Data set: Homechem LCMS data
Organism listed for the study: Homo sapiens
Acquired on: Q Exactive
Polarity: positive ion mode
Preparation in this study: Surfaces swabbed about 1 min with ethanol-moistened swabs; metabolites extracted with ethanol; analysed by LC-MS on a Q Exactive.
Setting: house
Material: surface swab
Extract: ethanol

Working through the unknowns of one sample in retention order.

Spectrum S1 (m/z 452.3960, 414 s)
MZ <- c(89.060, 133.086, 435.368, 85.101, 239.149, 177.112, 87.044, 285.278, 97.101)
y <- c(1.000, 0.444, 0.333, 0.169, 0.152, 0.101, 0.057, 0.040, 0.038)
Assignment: Likely CCCCCCCCCCCCCCOCCOCCOCCOCCOCCO or a close isomer (C24H50O6, [M+NH4]+). Class: Organooxygen compounds. Estimated probability 0.73.
Ranked candidates for C24H50O6 [M+NH4]+: 0.73 CCCCCCCCCCCCCCOCCOCCOCCOCCOCCO | 0.27 other
Peak formulas, by exact mass: 85.101: C6H13+ | 87.044: C4H7O2+ | 239.149: C10H23O6+ | 435.368: C24H51O6+ (NH3 lost)

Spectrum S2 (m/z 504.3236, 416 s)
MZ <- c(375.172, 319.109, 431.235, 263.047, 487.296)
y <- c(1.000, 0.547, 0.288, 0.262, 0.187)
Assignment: Tentatively CC(C)(C)c1cc2c(c(C(C)(C)C)c1)OP(=O)(O)Oc1c(cc(C(C)(C)C)cc1C(C)(C)C)C2 (C29H43O4P, [M+NH4]+). Estimated probability 0.63.
Ranked candidates for C29H43O4P [M+NH4]+: 0.63 CC(C)(C)c1cc2c(c(C(C)(C)C)c1)OP(=O)(O)Oc1c(cc(C(C)(C)C)cc1C(C)(C)C)C2 | 0.37 other
Peak formulas, by exact mass: 263.047: C13H12O4P+ | 319.109: C17H20O4P+ (C12H27N lost) | 375.172: C21H28O4P+ (C8H19N lost) | 431.235: C25H36O4P+ (C4H11N lost) | 487.296: C29H44O4P+ (NH3 lost)

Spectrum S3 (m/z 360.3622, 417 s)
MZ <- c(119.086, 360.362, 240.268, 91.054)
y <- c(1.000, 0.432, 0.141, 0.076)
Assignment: [M]+ of C25H46N; a weak lead is (4-ethylphenyl)methyl-dimethyl-tetradecylazanium, CCCCCCCCCCCCCC[N+](C)(C)Cc1ccc(CC)cc1 or something close to it. Estimated probability 0.62.
Ranked candidates for C25H46N [M]+: 0.62 (4-ethylphenyl)methyl-dimethyl-tetradecylazanium, CCCCCCCCCCCCCC[N+](C)(C)Cc1ccc(CC)cc1 | 0.38 other
Peak formulas, by exact mass: 91.054: C7H7+ | 119.086: C9H11+ | 240.268: C16H34N+ (C9H12 lost) | 360.362: C25H46N+ (precursor)

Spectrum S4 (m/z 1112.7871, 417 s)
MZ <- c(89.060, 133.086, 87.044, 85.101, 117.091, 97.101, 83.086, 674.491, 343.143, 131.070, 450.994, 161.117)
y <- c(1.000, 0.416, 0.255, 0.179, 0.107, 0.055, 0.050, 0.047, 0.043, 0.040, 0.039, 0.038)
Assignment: [M+NH4]+ of C54H110O21; a weak lead is CCCCCCCCCCCCCCOCCOCCOCCOCCOCCOCCOCCOCCOCCOCCOCCOCCOCCOCCOCCOCCOCCOCCOCCOCCO or something close to it. Estimated probability 0.68.
Ranked candidates for C54H110O21 [M+NH4]+: 0.68 CCCCCCCCCCCCCCOCCOCCOCCOCCOCCOCCOCCOCCOCCOCCOCCOCCOCCOCCOCCOCCOCCOCCOCCOCCO | 0.32 other
Peak formulas, by exact mass: 83.086: C6H11+ | 85.101: C6H13+ | 87.044: C4H7O2+ | 89.060: C4H9O2+ | 97.101: C7H13+ | 117.091: C6H13O2+ | 131.070: C6H11O3+ | 133.086: C6H13O3+

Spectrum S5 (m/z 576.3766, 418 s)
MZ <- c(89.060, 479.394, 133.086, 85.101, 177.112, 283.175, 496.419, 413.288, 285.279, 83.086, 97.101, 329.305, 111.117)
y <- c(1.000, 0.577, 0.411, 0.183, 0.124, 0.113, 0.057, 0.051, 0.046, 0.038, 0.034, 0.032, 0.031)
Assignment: [M+NH4]+ of C26H54O10S; a weak lead is CCCCCCCCCCCCCCOCCOCCOCCOCCOCCOCCOS(=O)(=O)O or something close to it. Estimated probability 0.53.
Ranked candidates for C26H54O10S [M+NH4]+: 0.53 CCCCCCCCCCCCCCOCCOCCOCCOCCOCCOCCOS(=O)(=O)O | 0.47 other
Peak formulas, by exact mass: 85.101: C6H13+ | 89.060: C4H9O2+ | 133.086: C6H13O3+ | 177.112: C8H17O4+ | 283.175: C12H27O7+ | 285.279: C18H37O2+ | 413.288: C23H41O6+ (C3H17NO4S lost) | 479.394: C26H55O7+ (H3NO3S lost)

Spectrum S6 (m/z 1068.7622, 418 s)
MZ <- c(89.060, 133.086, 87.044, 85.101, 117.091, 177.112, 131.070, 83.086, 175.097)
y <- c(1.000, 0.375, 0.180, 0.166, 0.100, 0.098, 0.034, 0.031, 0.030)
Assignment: [M+NH4]+ of C52H106O20; a weak lead is CCCCCCCCCCCCCCOCCOCCOCCOCCOCCOCCOCCOCCOCCOCCOCCOCCOCCOCCOCCOCCOCCOCCOCCO or something close to it. Estimated probability 0.51.
Ranked candidates for C52H106O20 [M+NH4]+: 0.34 CCCCCCCCCCCCCCOCCOCCOCCOCCOCCOCCOCCOCCOCCOCCOCCOCCOCCOCCOCCOCCOCCOCCOCCO | 0.66 other
Peak formulas, by exact mass: 85.101: C6H13+ | 87.044: C4H7O2+ | 89.060: C4H9O2+ | 117.091: C6H13O2+ | 133.086: C6H13O3+ | 177.112: C8H17O4+

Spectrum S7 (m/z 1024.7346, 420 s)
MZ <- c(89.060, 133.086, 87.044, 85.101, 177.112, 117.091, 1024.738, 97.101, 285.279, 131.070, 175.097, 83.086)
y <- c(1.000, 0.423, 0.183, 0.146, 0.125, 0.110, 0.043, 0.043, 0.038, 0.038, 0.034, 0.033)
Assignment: [M+NH4]+ of C50H102O19; a weak lead is CCCCCCCCCCCCCCOCCOCCOCCOCCOCCOCCOCCOCCOCCOCCOCCOCCOCCOCCOCCOCCOCCOCCO or something close to it. Estimated probability 0.51.
Ranked candidates for C50H102O19 [M+NH4]+: 0.33 CCCCCCCCCCCCCCOCCOCCOCCOCCOCCOCCOCCOCCOCCOCCOCCOCCOCCOCCOCCOCCOCCOCCO | 0.67 other
Peak formulas, by exact mass: 85.101: C6H13+ | 87.044: C4H7O2+ | 89.060: C4H9O2+ | 97.101: C7H13+ | 117.091: C6H13O2+ | 133.086: C6H13O3+ | 177.112: C8H17O4+ | 1024.738: C50H106NO19+ (precursor)

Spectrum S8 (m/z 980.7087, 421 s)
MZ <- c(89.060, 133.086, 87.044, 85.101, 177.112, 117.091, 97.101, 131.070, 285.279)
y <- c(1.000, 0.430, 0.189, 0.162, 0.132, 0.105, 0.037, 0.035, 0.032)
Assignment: [M+NH4]+ of C48H98O18; a weak lead is CCCCCCCCCCCCCCOCCOCCOCCOCCOCCOCCOCCOCCOCCOCCOCCOCCOCCOCCOCCOCCOCCO or something close to it. Estimated probability 0.51.
Ranked candidates for C48H98O18 [M+NH4]+: 0.30 CCCCCCCCCCCCCCOCCOCCOCCOCCOCCOCCOCCOCCOCCOCCOCCOCCOCCOCCOCCOCCOCCO | 0.70 other
Peak formulas, by exact mass: 85.101: C6H13+ | 87.044: C4H7O2+ | 89.060: C4H9O2+ | 117.091: C6H13O2+ | 133.086: C6H13O3+ | 177.112: C8H17O4+

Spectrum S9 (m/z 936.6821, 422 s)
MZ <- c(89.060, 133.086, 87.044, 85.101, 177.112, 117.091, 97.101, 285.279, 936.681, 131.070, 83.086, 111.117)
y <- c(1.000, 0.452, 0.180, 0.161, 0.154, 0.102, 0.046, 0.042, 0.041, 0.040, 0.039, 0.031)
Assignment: [M+NH4]+ of C46H94O17; a weak lead is CCCCCCCCCCCCCCOCCOCCOCCOCCOCCOCCOCCOCCOCCOCCOCCOCCOCCOCCOCCOCCO or something close to it. Estimated probability 0.52.
Ranked candidates for C46H94O17 [M+NH4]+: 0.41 CCCCCCCCCCCCCCOCCOCCOCCOCCOCCOCCOCCOCCOCCOCCOCCOCCOCCOCCOCCOCCO | 0.59 other
Peak formulas, by exact mass: 85.101: C6H13+ | 87.044: C4H7O2+ | 89.060: C4H9O2+ | 97.101: C7H13+ | 117.091: C6H13O2+ | 131.070: C6H11O3+ | 133.086: C6H13O3+ | 177.112: C8H17O4+ | 285.279: C18H37O2+ | 936.681: C46H98NO17+ (precursor)

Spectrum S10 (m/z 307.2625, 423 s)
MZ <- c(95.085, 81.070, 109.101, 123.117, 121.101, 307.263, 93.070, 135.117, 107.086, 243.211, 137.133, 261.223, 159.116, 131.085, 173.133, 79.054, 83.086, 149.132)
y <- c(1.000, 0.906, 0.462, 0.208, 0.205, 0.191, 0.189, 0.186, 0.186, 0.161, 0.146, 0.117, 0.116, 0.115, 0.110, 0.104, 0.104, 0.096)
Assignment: Likely formula C20H34O2 ([M+H]+, ion C20H35O2+). Estimated probability 0.97.
Peak formulas, by exact mass: 79.054: C6H7+ | 81.070: C6H9+ | 83.086: C6H11+ | 93.070: C7H9+ | 95.085: C7H11+ | 107.086: C8H11+ | 109.101: C8H13+ (C12H22O2 lost) | 121.101: C9H13+ (C11H22O2 lost) | 123.117: C9H15+ (C11H20O2 lost) | 131.085: C10H11+ (C10H24O2 lost) | 135.117: C10H15+ (C10H20O2 lost) | 137.133: C10H17+ (C10H18O2 lost) | 149.132: C11H17+ (C9H18O2 lost) | 159.116: C12H15+ (C8H20O2 lost) | 243.211: C18H27+ (C2H8O2 lost) | 307.263: C20H35O2+ (precursor)

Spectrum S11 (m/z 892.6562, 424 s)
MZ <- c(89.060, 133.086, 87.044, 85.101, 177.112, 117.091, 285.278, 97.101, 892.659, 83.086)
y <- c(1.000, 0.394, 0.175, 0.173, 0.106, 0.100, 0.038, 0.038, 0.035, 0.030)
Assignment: [M+NH4]+ of C44H90O16; a weak lead is CCCCCCCCCCCCCCOCCOCCOCCOCCOCCOCCOCCOCCOCCOCCOCCOCCOCCOCCOCCO or something close to it. Estimated probability 0.52.
Ranked candidates for C44H90O16 [M+NH4]+: 0.33 CCCCCCCCCCCCCCOCCOCCOCCOCCOCCOCCOCCOCCOCCOCCOCCOCCOCCOCCOCCO | 0.67 other
Peak formulas, by exact mass: 85.101: C6H13+ | 87.044: C4H7O2+ | 89.060: C4H9O2+ | 117.091: C6H13O2+ | 133.086: C6H13O3+ | 177.112: C8H17O4+ | 892.659: C44H94NO16+ (precursor)

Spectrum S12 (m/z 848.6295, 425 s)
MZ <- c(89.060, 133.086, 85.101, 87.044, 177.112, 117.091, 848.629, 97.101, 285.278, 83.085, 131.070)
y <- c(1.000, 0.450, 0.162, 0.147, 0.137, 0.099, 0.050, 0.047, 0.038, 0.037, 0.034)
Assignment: Likely formula C42H86O15 ([M+NH4]+, ion C42H90NO15+). Class: Organooxygen compounds. Estimated probability 0.79.
Ranked candidates for C42H86O15 [M+NH4]+: 0.47 CCCCCCCCCCCCCCOCCOCCOCCOCCOCCOCCOCCOCCOCCOCCOCCOCCOCCOCCO | 0.53 other
Peak formulas, by exact mass: 85.101: C6H13+ | 87.044: C4H7O2+ | 89.060: C4H9O2+ | 97.101: C7H13+ | 117.091: C6H13O2+ | 133.086: C6H13O3+ | 177.112: C8H17O4+ | 848.629: C42H90NO15+ (precursor)

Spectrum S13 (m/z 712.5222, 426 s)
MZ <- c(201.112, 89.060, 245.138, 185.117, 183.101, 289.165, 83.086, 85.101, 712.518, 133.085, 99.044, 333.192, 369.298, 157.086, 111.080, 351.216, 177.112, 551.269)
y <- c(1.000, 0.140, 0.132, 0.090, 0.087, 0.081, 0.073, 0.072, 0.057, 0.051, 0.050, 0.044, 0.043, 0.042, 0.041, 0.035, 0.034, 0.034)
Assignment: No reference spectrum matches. Formula: undetermined. Small ions: 99.044 C5H7O2+, 89.060 C4H9O2+, 85.101 C6H13+, 83.086 C6H11+.

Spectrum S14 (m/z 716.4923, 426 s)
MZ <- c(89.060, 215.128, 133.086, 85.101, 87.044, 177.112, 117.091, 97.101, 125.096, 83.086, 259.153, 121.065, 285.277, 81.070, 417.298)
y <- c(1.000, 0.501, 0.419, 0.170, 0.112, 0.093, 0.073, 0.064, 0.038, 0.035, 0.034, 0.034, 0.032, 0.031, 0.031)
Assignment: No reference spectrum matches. Ranked ion formulas (unconfirmed): C38H70NO11+, score 0.11. Small ions: 133.086 C6H13O3+, 117.091 C6H13O2+, 97.101 C7H13+, 89.060 C4H9O2+, 87.044 C4H7O2+, 85.101 C6H13+.

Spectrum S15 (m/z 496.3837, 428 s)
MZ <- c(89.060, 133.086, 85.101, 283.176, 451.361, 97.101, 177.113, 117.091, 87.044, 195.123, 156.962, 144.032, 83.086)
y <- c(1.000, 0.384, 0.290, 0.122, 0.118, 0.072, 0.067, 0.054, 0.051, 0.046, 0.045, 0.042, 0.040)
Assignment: Likely formula C25H50O8 ([M+NH4]+, ion C25H54NO8+). Estimated probability 0.74.
Ranked candidates for C25H50O8 [M+NH4]+: 0.16 CCCCCCCCCCCCOCCOCCOCCOCCOCCOCCOC=O (in silico) | 0.84 other
Peak formulas, by exact mass: 85.101: C6H13+ | 87.044: C4H7O2+ | 89.060: C4H9O2+ | 97.101: C7H13+ | 117.091: C6H13O2+ | 133.086: C6H13O3+ | 195.123: C8H19O5+ | 283.176: C12H27O7+

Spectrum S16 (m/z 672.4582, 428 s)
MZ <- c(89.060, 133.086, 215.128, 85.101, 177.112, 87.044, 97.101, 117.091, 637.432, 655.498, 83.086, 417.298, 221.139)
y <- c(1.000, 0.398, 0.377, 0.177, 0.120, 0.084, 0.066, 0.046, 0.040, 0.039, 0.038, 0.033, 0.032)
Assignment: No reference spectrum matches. Ranked ion formulas (unconfirmed): C36H67NO8P+, score 0.33; C34H68NNaO8P+, score 0.11. Small ions: 133.086 C6H13O3+, 97.101 C7H13+, 89.060 C4H9O2+, 87.044 C4H7O2+, 85.101 C6H13+.

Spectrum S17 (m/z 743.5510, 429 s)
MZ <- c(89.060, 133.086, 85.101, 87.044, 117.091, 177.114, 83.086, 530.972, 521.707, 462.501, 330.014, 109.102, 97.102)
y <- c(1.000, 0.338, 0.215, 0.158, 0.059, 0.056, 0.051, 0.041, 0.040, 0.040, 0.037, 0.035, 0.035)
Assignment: [M+H]+ of C38H78O13; a weak lead is CCCCCCCCCCCCCCOCCOCCOCCOCCOCCOCCOCCOCCOCCOCCOCCOCCO or something close to it. Estimated probability 0.51.
Ranked candidates for C38H78O13 [M+H]+: 0.51 CCCCCCCCCCCCCCOCCOCCOCCOCCOCCOCCOCCOCCOCCOCCOCCOCCO | 0.49 other
Peak formulas, by exact mass: 83.086: C6H11+ | 85.101: C6H13+ | 87.044: C4H7O2+ | 89.060: C4H9O2+ | 117.091: C6H13O2+ | 133.086: C6H13O3+

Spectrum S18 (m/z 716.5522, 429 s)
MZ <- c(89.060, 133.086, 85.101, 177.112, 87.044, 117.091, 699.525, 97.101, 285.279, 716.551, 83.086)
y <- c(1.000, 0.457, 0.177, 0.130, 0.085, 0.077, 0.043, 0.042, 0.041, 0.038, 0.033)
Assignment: [M+NH4]+ of C36H74O12; a weak lead is CCCCCCCCCCCCCCOCCOCCOCCOCCOCCOCCOCCOCCOCCOCCOCCO or something close to it. Estimated probability 0.69.
Ranked candidates for C36H74O12 [M+NH4]+: 0.69 CCCCCCCCCCCCCCOCCOCCOCCOCCOCCOCCOCCOCCOCCOCCOCCO | 0.31 other
Peak formulas, by exact mass: 85.101: C6H13+ | 87.044: C4H7O2+ | 89.060: C4H9O2+ | 97.101: C7H13+ | 117.091: C6H13O2+ | 133.086: C6H13O3+ | 177.112: C8H17O4+ | 285.279: C18H37O2+ | 699.525: C36H75O12+ (NH3 lost) | 716.551: C36H78NO12+ (precursor)

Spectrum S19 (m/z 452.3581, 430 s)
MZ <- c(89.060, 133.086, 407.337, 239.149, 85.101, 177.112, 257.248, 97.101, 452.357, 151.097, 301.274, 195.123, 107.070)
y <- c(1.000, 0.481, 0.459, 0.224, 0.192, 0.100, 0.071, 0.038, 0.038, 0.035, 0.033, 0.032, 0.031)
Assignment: Likely formula C23H46O7 ([M+NH4]+, ion C23H50NO7+). Estimated probability 0.75.
Peak formulas, by exact mass: 85.101: C6H13+ | 89.060: C4H9O2+ | 133.086: C6H13O3+ | 177.112: C8H17O4+ | 239.149: C10H23O6+ | 257.248: C16H33O2+ (C7H17NO5 lost) | 407.337: C22H47O6+ (CH3NO lost) | 452.357: C23H50NO7+ (precursor)

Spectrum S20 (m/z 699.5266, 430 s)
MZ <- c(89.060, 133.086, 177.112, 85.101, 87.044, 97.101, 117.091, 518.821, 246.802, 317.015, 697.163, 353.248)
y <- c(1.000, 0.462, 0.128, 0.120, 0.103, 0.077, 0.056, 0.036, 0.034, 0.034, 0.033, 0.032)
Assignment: [M+H]+ of C36H74O12; a weak lead is CCCCCCCCCCCCCCOCCOCCOCCOCCOCCOCCOCCOCCOCCOCCOCCO or something close to it. A better scan would help confirm this. Estimated probability 0.54.
Ranked candidates for C36H74O12 [M+H]+: 0.54 CCCCCCCCCCCCCCOCCOCCOCCOCCOCCOCCOCCOCCOCCOCCOCCO | 0.46 other
Peak formulas, by exact mass: 85.101: C6H13+ | 87.044: C4H7O2+ | 89.060: C4H9O2+ | 97.101: C7H13+ | 117.091: C6H13O2+ | 133.086: C6H13O3+ | 177.112: C8H17O4+

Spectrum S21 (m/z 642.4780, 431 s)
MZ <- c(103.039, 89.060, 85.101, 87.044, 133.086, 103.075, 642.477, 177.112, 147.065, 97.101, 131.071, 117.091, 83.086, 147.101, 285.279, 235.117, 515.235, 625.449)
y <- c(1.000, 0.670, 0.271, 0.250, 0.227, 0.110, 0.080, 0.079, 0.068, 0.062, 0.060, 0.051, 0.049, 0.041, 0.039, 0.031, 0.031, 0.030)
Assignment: [M+NH4]+ of C32H64O11; a weak lead is CCCCCCCCCCCCCCOCCOCCOCCOCCOCCOCCOCCOCCOCC(=O)O or something close to it. Class: Carboxylic acids and derivatives. Estimated probability 0.60.
Ranked candidates for C32H64O11 [M+NH4]+: 0.60 CCCCCCCCCCCCCCOCCOCCOCCOCCOCCOCCOCCOCCOCC(=O)O | 0.40 other
Peak formulas, by exact mass: 83.086: C6H11+ | 85.101: C6H13+ | 87.044: C4H7O2+ | 89.060: C4H9O2+ | 97.101: C7H13+ | 103.039: C4H7O3+ | 103.075: C5H11O2+ | 117.091: C6H13O2+ | 131.071: C6H11O3+ | 133.086: C6H13O3+ | 147.065: C6H11O4+ | 147.101: C7H15O3+ | 177.112: C8H17O4+ | 642.477: C32H68NO11+ (precursor)

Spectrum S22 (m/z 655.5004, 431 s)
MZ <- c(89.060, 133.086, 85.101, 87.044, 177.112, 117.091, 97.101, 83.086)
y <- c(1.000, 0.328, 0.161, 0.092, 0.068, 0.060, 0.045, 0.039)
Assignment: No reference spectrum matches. Ranked ion formulas (unconfirmed): C34H71O11+, score 0.16. Small ions: 133.086 C6H13O3+, 117.091 C6H13O2+, 89.060 C4H9O2+, 87.044 C4H7O2+, 85.101 C6H13+.

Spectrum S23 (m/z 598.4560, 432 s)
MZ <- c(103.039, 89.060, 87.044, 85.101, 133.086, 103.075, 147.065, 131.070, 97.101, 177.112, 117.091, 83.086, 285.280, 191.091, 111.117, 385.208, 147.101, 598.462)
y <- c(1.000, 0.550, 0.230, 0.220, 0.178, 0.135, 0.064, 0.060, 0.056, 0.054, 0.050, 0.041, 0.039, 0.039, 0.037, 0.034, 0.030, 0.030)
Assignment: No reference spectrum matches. Formula: undetermined. Small ions: 147.065 C6H11O4+, 133.086 C6H13O3+, 131.070 C6H11O3+, 103.075 C5H11O2+, 103.039 C4H7O3+, 97.101 C7H13+, 89.060 C4H9O2+, 87.044 C4H7O2+, 85.101 C6H13+.

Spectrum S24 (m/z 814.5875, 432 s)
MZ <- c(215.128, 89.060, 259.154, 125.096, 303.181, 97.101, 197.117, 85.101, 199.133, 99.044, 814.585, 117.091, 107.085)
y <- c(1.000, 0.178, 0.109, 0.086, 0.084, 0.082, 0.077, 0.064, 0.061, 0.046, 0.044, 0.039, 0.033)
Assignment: Ion formula probably C41H84NO14+. Estimated probability 0.58.
Ranked candidates for C41H80O14 [M+NH4]+: 0.19 CCCCCCCCCCCCOCCOCCOCCOCCOCCOCCOCCOCCOCCOCCOC(=O)CCCCCCCC(=O)O (in silico) | 0.81 other
Peak formulas, by exact mass: 85.101: C6H13+ | 89.060: C4H9O2+ | 97.101: C7H13+ | 99.044: C5H7O2+ | 125.096: C8H13O+ | 197.117: C11H17O3+ | 199.133: C11H19O3+ | 215.128: C11H19O4+ | 259.154: C13H23O5+ | 303.181: C15H27O6+ | 814.585: C41H84NO14+ (precursor)

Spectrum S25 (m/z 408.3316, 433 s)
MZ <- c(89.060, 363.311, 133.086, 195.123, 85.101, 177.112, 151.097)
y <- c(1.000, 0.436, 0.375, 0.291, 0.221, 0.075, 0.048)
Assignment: [M+NH4]+ of C21H42O6; a weak lead is 2-[2-[2-(2-dodecoxyethoxy)ethoxy]ethoxy]ethyl formate, CCCCCCCCCCCCOCCOCCOCCOCCOC=O or something close to it. Estimated probability 0.56.
Ranked candidates for C21H42O6 [M+NH4]+: 0.56 2-[2-[2-(2-dodecoxyethoxy)ethoxy]ethoxy]ethyl formate, CCCCCCCCCCCCOCCOCCOCCOCCOC=O | 0.44 other
Peak formulas, by exact mass: 85.101: C6H13+ | 151.097: C6H15O4+ | 195.123: C8H19O5+ | 363.311: C20H43O5+ (CH3NO lost)
